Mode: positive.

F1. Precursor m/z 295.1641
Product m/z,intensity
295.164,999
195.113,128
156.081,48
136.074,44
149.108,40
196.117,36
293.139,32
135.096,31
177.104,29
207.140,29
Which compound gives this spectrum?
No formula scored well. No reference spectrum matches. Retention time: 2.1 min.

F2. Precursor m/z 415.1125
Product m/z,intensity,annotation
162.055,999,C9H8NO2+
208.059,957,C10H10NO4+
190.054,173,
163.057,166,
216.126,68,
413.160,63,
282.034,60,
195.115,56,
413.252,48,
304.320,44,
Identity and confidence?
Ion C20H19N2O8+, likely [2M+H]+ of C10H9NO4; structure open. This ion alone may not settle the call. Confidence 0.80. Retention time: 2.1 min.

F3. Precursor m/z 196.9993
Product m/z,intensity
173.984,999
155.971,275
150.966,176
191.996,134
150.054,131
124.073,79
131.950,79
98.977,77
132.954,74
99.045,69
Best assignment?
Reads as inorganic or metal-containing ion. Confidence 0.80. Retention time: 2.1 min.

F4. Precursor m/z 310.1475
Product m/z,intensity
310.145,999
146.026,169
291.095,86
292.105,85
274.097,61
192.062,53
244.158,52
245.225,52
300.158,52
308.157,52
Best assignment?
No formula scored well. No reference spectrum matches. Retention time: 2.1 min.

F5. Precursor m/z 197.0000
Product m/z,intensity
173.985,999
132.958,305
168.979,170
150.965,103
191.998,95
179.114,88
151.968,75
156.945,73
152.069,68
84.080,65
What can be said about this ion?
Reads as inorganic or metal-containing ion. A better scan would help confirm this. Confidence 0.78. Retention time: 2.1 min.

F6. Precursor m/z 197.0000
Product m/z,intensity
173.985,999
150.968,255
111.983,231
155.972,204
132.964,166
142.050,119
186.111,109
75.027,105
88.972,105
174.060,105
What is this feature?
Reads as inorganic or metal-containing ion. A better scan would help confirm this. Confidence 0.78. Retention time: 2.2 min.

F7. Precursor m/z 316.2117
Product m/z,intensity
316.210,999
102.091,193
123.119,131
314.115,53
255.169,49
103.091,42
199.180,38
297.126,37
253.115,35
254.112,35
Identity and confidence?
Composition C16H30NO5+; not identified further. A better scan would help confirm this. Retention time: 2.2 min.

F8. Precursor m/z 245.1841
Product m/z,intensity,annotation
86.096,999,C5H12N+
245.183,477,precursor
198.076,161,
131.057,135,
195.140,135,
171.088,128,
222.044,128,
151.031,124,
225.113,124,
192.110,116,
Best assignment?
Ion C12H25N2O3+, likely [M+H]+ of C12H24N2O3; structure open. Likely class: Carboxylic acids and derivatives. A better scan would help confirm this. Confidence 0.78. Retention time: 2.2 min.
Possible structures for C12H24N2O3 [M+H]+ (probability): 0.08 Leucylleucine, CC(C)CC(N)C(=O)NC(CC(C)C)C(=O)O; 0.05 H-Leu-Ile-OH, CCC(C)C(NC(=O)C(N)CC(C)C)C(=O)O; 0.87 not listed

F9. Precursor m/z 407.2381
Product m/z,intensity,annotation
407.237,999,precursor
371.215,874,C18H31N2O6+ (loss of 2 H2O)
323.195,824,C17H27N2O4+ (loss of CH8O4)
405.210,591,
230.139,484,C11H20NO4+
155.117,385,C8H15N2O+
212.131,354,C14H16N2+•
86.095,322,
389.228,318,C18H33N2O7+ (loss of H2O)
132.082,309,
What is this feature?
Best ion formula, uncertain: C18H35N2O8+. A better scan would help confirm this. Confidence 0.81. Retention time: 2.2 min.

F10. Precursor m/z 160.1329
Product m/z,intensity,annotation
86.095,999,C5H12N+ (loss of C3H6O2)
160.133,563,precursor
115.970,108,
134.998,105,
154.962,78,
113.960,75,
116.049,75,
142.051,51,
141.959,45,
What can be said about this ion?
Composition C8H18NO2+; not identified further. A better scan would help confirm this. Confidence 0.91. Retention time: 2.2 min.

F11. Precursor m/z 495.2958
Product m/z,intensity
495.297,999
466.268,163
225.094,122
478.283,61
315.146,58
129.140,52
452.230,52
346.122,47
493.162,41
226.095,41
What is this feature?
Composition C28H39N4O4+; not identified further. A better scan would help confirm this. Retention time: 2.2 min.

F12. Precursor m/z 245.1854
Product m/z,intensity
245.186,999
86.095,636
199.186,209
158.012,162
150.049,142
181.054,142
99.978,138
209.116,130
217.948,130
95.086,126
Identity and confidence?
Composition C12H25N2O3+; not identified further. A better scan would help confirm this. Retention time: 2.2 min.

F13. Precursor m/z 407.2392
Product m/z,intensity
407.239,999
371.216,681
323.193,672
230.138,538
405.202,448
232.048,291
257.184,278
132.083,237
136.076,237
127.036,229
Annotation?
Best ion formula, uncertain: C18H35N2O8+. A better scan would help confirm this. Retention time: 2.2 min.

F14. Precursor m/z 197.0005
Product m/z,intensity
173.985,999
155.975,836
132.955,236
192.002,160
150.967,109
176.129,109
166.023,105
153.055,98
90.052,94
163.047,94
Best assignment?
Reads as inorganic or metal-containing ion. Confidence 0.80. Retention time: 2.2 min.

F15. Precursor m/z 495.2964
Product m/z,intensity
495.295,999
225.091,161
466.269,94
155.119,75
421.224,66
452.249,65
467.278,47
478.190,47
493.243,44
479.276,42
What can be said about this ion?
Best ion formula, uncertain: C28H39N4O4+. A better scan would help confirm this. Retention time: 2.2 min.

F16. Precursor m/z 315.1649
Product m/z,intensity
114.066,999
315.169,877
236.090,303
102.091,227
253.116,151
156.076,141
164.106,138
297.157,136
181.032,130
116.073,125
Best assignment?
By mass alone: 156.076 C6H10N3O2+. No formula scored well. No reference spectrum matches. Retention time: 2.2 min.

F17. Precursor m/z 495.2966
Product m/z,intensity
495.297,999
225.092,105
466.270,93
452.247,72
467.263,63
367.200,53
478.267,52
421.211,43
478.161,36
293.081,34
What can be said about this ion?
Best ion formula, uncertain: C28H39N4O4+. A better scan would help confirm this. Retention time: 2.2 min.

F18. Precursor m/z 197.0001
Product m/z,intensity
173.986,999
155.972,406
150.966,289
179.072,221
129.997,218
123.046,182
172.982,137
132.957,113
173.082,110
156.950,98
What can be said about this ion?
Reads as inorganic or metal-containing ion. A better scan would help confirm this. Confidence 0.78. Retention time: 2.3 min.

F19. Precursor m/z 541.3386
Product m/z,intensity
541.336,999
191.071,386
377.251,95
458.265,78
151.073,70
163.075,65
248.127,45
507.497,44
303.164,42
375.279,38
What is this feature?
Best ion formula, uncertain: C30H45N4O5+. A better scan would help confirm this. Retention time: 2.3 min.

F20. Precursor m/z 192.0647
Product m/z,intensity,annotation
146.059,999,C9H8NO+ (loss of CH2O2)
192.065,456,precursor
128.047,221,
164.028,56,
167.978,42,
Which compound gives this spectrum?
[M+H]+ of C10H9NO3, probably (2-oxo-2,3-dihydro-1H-indol-3-yl)acetic acid, O=C(O)CC1C(O)=Nc2ccccc21. Likely class: Indoles and derivatives. A better scan would help confirm this. Confidence 0.82. Retention time: 2.3 min.
Possible structures for C10H9NO3 [M+H]+ (probability): 0.82 (2-oxo-2,3-dihydro-1H-indol-3-yl)acetic acid, O=C(O)CC1C(O)=Nc2ccccc21; 0.18 not listed

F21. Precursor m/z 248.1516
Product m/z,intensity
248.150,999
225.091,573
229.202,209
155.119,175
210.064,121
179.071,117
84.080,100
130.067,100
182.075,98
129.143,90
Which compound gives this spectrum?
By mass alone: 84.080 C5H10N+. No formula scored well. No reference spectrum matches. Retention time: 2.3 min.

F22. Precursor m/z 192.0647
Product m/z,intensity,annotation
146.059,999,C9H8NO+ (loss of CH2O2)
192.064,285,precursor
128.049,214,C9H6N+ (loss of CH2O2 + H2O)
147.063,110,
146.024,40,
What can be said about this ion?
Ion C10H10NO3+, likely [M+H]+ of C10H9NO3; structure open. A better scan would help confirm this. Confidence 0.93. Retention time: 2.3 min.
Possible structures for C10H9NO3 [M+H]+ (probability): 0.20 (2-oxo-2,3-dihydro-1H-indol-3-yl)acetic acid, O=C(O)CC1C(O)=Nc2ccccc21; 0.06 3-oxo-2,4-dihydro-1H-quinoline-2-carboxylic acid, O=C(O)C1Nc2ccccc2CC1=O; 0.03 2-oxo-1,2,3,4-tetrahydroquinoline-4-carboxylic acid, O=C(O)C1CC(O)=Nc2ccccc21; 0.03 5-hydroxyindole-3-acetic acid, O=C(O)Cc1c[nH]c2ccc(O)cc12; 0.68 not listed

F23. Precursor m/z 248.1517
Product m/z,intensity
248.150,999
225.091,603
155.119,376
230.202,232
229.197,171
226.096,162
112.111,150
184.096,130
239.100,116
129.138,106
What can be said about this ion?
By mass alone: 129.138 C7H17N2+. No formula scored well. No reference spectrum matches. Retention time: 2.3 min.

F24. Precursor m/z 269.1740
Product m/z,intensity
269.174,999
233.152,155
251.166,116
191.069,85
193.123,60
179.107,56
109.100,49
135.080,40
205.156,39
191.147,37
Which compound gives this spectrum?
Precursor loses 2 H2O to 233.152. By mass alone: 135.080 C9H11O+. No formula scored well. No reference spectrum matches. Retention time: 2.3 min.

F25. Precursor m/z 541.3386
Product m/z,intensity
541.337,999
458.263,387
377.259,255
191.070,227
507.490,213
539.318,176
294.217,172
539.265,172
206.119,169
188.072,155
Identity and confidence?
Composition C30H45N4O5+; not identified further. A better scan would help confirm this. Retention time: 2.3 min.

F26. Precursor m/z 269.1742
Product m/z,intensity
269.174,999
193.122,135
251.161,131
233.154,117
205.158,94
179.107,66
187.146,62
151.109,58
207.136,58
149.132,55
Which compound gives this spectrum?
Composition C15H25O4+; not identified further. Retention time: 2.4 min.

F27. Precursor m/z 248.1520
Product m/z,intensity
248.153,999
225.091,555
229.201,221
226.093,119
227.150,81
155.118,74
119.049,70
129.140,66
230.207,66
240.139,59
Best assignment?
By mass alone: 155.118 C8H15N2O+. No formula scored well. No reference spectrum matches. Retention time: 2.4 min.

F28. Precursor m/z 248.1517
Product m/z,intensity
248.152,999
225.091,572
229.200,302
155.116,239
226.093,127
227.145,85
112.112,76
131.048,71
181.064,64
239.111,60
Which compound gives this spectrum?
By mass alone: 112.112 C7H14N+. No formula scored well. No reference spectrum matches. Retention time: 2.4 min.

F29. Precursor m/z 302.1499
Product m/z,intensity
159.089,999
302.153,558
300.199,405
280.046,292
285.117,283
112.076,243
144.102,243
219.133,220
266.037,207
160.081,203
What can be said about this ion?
By mass alone: 144.102 C7H14NO2+, 112.076 C6H10NO+. No formula scored well. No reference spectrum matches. Retention time: 2.4 min.

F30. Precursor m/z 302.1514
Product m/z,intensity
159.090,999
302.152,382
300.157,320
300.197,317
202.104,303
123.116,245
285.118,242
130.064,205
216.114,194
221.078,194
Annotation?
By mass alone: 123.116 C9H15+. No formula scored well. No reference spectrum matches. Retention time: 2.4 min.

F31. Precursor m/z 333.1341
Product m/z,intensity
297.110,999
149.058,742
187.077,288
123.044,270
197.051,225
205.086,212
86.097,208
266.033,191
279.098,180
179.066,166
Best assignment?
Precursor loses C6H10O4 to 187.077. By mass alone: 123.044 C7H7O2+, 86.097 C5H12N+. No formula scored well. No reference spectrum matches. Retention time: 2.4 min.

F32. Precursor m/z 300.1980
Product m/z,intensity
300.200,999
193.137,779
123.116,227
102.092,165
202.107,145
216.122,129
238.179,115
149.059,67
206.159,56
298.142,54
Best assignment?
By mass alone: 102.092 C5H12NO+. No formula scored well. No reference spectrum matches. Retention time: 2.5 min.

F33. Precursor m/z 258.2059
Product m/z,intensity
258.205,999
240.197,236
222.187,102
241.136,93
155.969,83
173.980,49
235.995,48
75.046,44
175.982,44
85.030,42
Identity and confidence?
Best ion formula, uncertain: C14H28NO3+. Retention time: 2.5 min.

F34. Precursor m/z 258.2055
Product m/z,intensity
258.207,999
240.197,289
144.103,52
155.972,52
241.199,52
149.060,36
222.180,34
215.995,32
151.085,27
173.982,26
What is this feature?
Best ion formula, uncertain: C14H28NO3+. A better scan would help confirm this. Retention time: 2.5 min.

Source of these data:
Species: Mus musculus
MS platform: maXis
Sample metadata: health: autism spectrum disorder model
Project: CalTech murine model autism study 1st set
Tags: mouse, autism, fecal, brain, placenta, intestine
